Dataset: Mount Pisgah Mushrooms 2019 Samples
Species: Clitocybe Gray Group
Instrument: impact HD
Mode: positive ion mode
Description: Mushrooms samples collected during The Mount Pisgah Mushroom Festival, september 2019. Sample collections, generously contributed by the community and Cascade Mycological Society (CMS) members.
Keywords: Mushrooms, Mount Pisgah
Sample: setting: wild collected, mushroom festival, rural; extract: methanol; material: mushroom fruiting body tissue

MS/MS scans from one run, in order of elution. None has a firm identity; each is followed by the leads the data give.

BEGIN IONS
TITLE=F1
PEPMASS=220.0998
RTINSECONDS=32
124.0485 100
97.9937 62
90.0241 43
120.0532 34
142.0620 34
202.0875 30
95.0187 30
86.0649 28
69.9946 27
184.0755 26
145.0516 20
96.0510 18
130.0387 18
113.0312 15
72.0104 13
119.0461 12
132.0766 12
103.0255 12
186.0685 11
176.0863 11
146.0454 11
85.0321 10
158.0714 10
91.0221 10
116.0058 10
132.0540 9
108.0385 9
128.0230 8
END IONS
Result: No confident formula. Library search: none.

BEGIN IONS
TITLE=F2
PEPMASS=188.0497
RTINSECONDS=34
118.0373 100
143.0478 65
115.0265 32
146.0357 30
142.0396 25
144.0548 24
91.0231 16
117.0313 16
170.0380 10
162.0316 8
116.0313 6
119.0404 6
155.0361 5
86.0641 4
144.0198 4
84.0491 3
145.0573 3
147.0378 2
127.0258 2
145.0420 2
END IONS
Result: Precursor loses H2O to 170.0380. No confident formula. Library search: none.

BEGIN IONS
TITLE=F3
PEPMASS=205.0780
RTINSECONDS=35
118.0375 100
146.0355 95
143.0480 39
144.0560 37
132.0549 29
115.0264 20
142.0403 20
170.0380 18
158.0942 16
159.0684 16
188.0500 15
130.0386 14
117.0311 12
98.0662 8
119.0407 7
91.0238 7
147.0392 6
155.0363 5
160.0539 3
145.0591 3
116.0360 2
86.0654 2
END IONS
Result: Precursor loses NH3 to 188.0500. No confident formula. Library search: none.

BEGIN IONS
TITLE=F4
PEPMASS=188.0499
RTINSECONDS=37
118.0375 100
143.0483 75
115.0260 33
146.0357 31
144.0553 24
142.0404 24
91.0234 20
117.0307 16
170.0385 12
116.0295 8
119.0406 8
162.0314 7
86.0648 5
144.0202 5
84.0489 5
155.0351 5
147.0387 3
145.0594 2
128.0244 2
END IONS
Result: Precursor loses H2O to 170.0385. No confident formula. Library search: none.

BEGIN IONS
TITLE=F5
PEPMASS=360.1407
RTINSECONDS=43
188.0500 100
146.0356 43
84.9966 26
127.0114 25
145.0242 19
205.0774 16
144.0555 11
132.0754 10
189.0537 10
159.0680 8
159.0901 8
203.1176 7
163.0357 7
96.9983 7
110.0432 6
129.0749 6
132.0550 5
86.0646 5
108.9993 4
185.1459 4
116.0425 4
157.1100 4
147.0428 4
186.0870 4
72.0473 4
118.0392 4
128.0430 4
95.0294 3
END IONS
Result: Fragments with one fitting formula: 144.0555 C8H6N3+, 132.0550 C7H6N3+. No confident formula. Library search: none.

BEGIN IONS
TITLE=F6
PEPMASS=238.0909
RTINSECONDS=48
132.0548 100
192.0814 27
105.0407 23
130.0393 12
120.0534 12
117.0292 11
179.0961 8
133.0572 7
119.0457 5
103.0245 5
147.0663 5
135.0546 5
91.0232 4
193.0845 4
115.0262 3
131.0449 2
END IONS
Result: Fragments with one fitting formula: 132.0548 C7H6N3+, 130.0393 C7H4N3+. No confident formula. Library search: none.

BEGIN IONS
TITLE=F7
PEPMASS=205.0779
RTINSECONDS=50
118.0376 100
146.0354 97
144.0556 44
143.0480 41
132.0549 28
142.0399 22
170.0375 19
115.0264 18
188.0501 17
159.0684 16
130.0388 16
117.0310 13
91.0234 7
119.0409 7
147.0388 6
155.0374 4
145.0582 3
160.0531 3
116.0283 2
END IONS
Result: Precursor loses NH3 to 188.0501. No confident formula. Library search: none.

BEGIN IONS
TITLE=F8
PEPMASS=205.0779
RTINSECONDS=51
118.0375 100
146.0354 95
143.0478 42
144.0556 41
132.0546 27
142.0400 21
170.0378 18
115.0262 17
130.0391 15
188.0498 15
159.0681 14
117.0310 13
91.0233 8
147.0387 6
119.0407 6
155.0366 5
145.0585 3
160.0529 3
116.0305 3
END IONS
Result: Precursor loses NH3 to 188.0498. No confident formula. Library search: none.

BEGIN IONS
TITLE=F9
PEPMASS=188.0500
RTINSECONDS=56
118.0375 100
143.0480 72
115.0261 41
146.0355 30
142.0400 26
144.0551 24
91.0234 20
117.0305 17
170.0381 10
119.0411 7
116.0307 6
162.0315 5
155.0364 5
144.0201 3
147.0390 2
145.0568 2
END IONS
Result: Precursor loses H2O to 170.0381. No confident formula. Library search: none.

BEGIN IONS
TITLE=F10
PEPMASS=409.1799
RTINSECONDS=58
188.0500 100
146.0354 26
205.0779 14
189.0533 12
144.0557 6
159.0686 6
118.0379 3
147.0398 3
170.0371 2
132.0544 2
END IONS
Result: No confident formula. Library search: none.

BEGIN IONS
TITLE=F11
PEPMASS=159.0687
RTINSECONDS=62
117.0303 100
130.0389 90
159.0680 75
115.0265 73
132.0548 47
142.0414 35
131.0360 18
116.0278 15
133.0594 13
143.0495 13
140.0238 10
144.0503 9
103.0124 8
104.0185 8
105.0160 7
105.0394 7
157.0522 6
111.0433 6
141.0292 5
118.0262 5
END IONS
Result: Precursor loses NH3 to 142.0414, C2H4 to 131.0360. No confident formula. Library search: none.

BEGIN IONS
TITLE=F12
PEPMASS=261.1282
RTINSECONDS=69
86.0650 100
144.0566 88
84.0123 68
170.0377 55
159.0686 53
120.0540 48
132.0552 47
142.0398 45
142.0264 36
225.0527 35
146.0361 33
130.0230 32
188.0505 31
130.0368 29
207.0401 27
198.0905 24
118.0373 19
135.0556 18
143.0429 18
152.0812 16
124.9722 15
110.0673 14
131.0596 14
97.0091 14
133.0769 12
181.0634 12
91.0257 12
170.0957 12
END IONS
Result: No confident formula. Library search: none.

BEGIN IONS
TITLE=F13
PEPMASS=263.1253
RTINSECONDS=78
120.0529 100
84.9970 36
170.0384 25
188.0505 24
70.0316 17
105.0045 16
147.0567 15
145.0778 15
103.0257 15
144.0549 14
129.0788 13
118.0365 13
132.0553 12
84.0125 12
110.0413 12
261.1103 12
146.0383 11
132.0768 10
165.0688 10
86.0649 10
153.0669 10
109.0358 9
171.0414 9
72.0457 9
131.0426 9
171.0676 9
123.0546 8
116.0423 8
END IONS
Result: Fragments with one fitting formula: 144.0549 C8H6N3+, 132.0553 C7H6N3+. No confident formula. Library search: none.

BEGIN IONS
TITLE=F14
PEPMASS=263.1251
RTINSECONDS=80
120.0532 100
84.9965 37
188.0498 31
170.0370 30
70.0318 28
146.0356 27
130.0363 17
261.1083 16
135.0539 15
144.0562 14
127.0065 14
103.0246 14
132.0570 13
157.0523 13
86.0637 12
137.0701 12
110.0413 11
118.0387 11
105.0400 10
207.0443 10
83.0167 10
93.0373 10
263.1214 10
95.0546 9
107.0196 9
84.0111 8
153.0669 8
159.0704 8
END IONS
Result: No confident formula. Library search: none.

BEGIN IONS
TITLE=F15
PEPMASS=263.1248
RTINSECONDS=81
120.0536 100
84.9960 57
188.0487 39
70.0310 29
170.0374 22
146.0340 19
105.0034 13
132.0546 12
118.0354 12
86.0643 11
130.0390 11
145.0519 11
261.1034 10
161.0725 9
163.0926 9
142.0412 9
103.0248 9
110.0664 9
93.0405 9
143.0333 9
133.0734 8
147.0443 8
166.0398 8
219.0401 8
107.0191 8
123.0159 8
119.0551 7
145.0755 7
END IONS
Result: Fragments with one fitting formula: 146.0340 C7H4N3O+, 145.0755 C9H9N2+. No confident formula. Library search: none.
